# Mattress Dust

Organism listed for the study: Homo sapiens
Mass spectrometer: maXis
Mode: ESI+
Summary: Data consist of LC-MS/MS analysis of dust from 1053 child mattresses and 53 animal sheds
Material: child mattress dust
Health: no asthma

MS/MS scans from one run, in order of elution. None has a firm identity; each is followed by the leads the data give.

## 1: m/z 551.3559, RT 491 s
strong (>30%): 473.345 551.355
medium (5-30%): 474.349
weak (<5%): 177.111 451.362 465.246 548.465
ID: Tentative composition C29H52NaO8+.

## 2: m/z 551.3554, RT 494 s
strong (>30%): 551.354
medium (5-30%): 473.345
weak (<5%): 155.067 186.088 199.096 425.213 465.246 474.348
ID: Tentative composition C29H52NaO8+.

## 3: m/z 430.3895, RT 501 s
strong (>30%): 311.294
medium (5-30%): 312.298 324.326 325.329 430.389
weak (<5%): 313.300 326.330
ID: Tentatively bis(2-hydroxyethyl)-methyl-(2-octadecanoyloxyethyl)azanium, CCCCCCCCCCCCCCCCCC(=O)OCC[N+](C)(CCO)CCO or a related isomer (C25H52NO4, [M]+). (p = 0.62).
Chance of each structure: bis(2-hydroxyethyl)-methyl-(2-octadecanoyloxyethyl)azanium, CCCCCCCCCCCCCCCCCC(=O)OCC[N+](C)(CCO)CCO as [M]+: 0.62; 2-(2-prop-2-enoxyethoxy)ethyl octadecanoate, C=CCOCCOCCOC(=O)CCCCCCCCCCCCCCCCC as [M+NH4]+: 0.04; 2-[2-[2-(methylamino)ethoxy]ethoxy]ethyl octadecanoate, CCCCCCCCCCCCCCCCCC(=O)OCCOCCOCCNC as [M+H]+: 0.03; none of these: 0.31
Peak formulas, by exact mass: 430.389 = C25H52NO4+ precursor; 324.326 = C21H42NO+; 311.294 = C20H39O2+

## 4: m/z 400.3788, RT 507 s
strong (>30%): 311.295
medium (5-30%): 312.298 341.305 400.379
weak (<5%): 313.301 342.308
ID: Tentatively 2-hydroxyethyl-dimethyl-(2-octadecanoyloxyethyl)azanium, CCCCCCCCCCCCCCCCCC(=O)OCC[N+](C)(C)CCO or a related isomer (C24H50NO3, [M]+). (p = 0.59).
Chance of each structure for C24H50NO3 [M]+: 2-hydroxyethyl-dimethyl-(2-octadecanoyloxyethyl)azanium, CCCCCCCCCCCCCCCCCC(=O)OCC[N+](C)(C)CCO: 0.59; none of these: 0.41
Peak formulas, by exact mass: 400.379 = C24H50NO3+ precursor; 341.305 = C21H41O3+ (loss of C3H9N); 311.295 = C20H39O2+ (loss of C4H11NO)

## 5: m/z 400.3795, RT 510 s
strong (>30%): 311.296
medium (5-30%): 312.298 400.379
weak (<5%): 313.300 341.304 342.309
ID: Tentatively 2-hydroxyethyl-dimethyl-(2-octadecanoyloxyethyl)azanium, CCCCCCCCCCCCCCCCCC(=O)OCC[N+](C)(C)CCO or a related isomer (C24H50NO3, [M]+). (p = 0.59).
Chance of each structure for C24H50NO3 [M]+: 2-hydroxyethyl-dimethyl-(2-octadecanoyloxyethyl)azanium, CCCCCCCCCCCCCCCCCC(=O)OCC[N+](C)(C)CCO: 0.59; none of these: 0.41
Peak formulas, by exact mass: 400.379 = C24H50NO3+ precursor; 341.304 = C21H41O3+ (loss of C3H9N); 311.296 = C20H39O2+ (loss of C4H11NO)

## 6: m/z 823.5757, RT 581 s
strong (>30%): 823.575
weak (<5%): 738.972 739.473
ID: Tentative composition C41H84NaO14+. Another ion of the same compound would help confirm this.

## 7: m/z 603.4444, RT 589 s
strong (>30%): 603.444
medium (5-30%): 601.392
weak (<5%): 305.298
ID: Tentative composition C31H64NaO9+. This scan alone may not settle the call.

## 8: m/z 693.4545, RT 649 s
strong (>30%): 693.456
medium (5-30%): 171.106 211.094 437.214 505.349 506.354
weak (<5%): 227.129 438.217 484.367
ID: Tentative composition C37H66NaO10+.
Peak formulas, by exact mass: 693.456 = C37H66NaO10+ precursor; 437.214 = C21H34NaO8+; 227.129 = C12H19O4+; 211.094 = C9H16NaO4+

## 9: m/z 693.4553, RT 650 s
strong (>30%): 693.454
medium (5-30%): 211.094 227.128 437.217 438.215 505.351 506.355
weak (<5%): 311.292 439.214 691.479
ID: Tentative composition C37H66NaO10+.
Peak formulas, by exact mass: 693.454 = C37H66NaO10+ precursor; 437.217 = C21H34NaO8+; 311.292 = C20H39O2+

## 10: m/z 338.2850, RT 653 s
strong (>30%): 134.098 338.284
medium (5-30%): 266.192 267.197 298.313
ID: Likely CC(C)(C)CC(C)(C)c1ccc(Nc2ccc(C(C)(C)C)cc2)cc1 (C24H35N, [M+H]+). Likely class: Benzene and substituted derivatives. This scan alone may not settle the call. (p = 0.70).
Chance of each structure for C24H35N [M+H]+: CC(C)(C)CC(C)(C)c1ccc(Nc2ccc(C(C)(C)C)cc2)cc1: 0.70; none of these: 0.30
Peak formulas, by exact mass: 338.284 = C24H36N+ precursor; 266.192 = C19H24N+ from *C(C)(C)c1ccc(Nc2ccc(C(C)(C)C)cc2)cc1; 134.098 = C9H12N+

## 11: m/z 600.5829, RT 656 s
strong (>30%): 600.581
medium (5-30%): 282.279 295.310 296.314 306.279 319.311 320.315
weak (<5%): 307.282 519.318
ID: Tentative formulas, best first: C39H74N3O+, score 0.11. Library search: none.

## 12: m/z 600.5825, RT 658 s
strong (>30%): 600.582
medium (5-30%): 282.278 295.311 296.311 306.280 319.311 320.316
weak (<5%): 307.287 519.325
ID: Tentative formulas, best first: C39H74N3O+, score 0.10. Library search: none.

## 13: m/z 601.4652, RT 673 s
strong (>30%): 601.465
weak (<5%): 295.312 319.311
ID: Composition C32H66NaO8+; not identified further. Another ion of the same compound would help confirm this.

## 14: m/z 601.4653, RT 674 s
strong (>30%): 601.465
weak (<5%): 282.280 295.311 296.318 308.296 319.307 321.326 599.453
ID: Composition C32H66NaO8+; not identified further. Another ion of the same compound would help confirm this.

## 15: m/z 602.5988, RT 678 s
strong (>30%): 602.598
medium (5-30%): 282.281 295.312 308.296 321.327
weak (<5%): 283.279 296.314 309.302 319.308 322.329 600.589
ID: Tentative composition C39H76N3O+. (p = 0.62).
Chance of each structure for C39H75N3O [M+H]+: CCCCCCCCC=CCCCCCCCC(=O)NC(C)N1CCN=C1CCCCCCCCCCCCCCCC (in silico): 0.19; none of these: 0.81
Peak formulas, by exact mass: 602.598 = C39H76N3O+ precursor; 321.327 = C21H41N2+; 319.308 = C21H39N2+; 308.296 = C20H38NO+; 295.312 = C19H39N2+; 282.281 = C18H36NO+

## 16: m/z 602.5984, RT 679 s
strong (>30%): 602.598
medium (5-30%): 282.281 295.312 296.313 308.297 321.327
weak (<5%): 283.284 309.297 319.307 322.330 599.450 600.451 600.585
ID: Tentative composition C39H76N3O+. (p = 0.62).
Chance of each structure for C39H75N3O [M+H]+: CCCCCCCCC=CCCCCCCCC(=O)NC(C)N1CCN=C1CCCCCCCCCCCCCCCC (in silico): 0.19; none of these: 0.81
Peak formulas, by exact mass: 602.598 = C39H76N3O+ precursor; 321.327 = C21H41N2+; 308.297 = C20H38NO+; 295.312 = C19H39N2+; 282.281 = C18H36NO+

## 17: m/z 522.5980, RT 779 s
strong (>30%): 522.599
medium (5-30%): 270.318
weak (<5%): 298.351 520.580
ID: Composition C36H76N+; not identified further.

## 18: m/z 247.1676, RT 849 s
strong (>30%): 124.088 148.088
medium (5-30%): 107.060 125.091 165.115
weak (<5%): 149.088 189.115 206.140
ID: Tentative composition C12H19N6+. (p = 0.74).
Peak formulas, by exact mass: 189.115 = C10H13N4+ (loss of C2H6N2); 165.115 = C8H13N4+ (loss of C4H6N2); 148.088 = C8H10N3+ (loss of C4H9N3); 124.088 = C6H10N3+; 107.060 = C6H7N2+
